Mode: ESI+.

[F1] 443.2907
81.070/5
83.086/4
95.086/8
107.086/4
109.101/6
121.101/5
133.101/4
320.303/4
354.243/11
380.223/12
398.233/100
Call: Mass differences fit C2H7N to 398.233. Fragments: 398.233 C24H32NO4+, 380.223 C24H30NO3+, 354.243 C23H32NO2+, 95.086 C7H11+. Best ion formula, uncertain: C26H39N2O4+. Confidence 0.85. Elutes at 11.0 min.

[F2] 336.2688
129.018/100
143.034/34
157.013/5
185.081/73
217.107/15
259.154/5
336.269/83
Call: Low-mass fragments fit 129.018 C5H5O4+. No confident formula. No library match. Elutes at 9.8 min.

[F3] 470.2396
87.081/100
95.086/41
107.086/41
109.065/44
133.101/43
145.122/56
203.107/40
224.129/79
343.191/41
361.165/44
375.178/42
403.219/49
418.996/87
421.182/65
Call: Composition C23H36NO9+; not identified further. A better scan would help confirm this. Confidence 0.94. Elutes at 9.5 min.

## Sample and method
Source given for the study: environmental samples
Mass spectrometer: Q Exactive
Study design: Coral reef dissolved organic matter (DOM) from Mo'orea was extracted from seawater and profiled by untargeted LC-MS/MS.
Material: seawater DOM (PPL extract)
Method: Q Exactive LC-MS/MS, PPL extract
Setting: coral reef, Mo'orea
Dataset: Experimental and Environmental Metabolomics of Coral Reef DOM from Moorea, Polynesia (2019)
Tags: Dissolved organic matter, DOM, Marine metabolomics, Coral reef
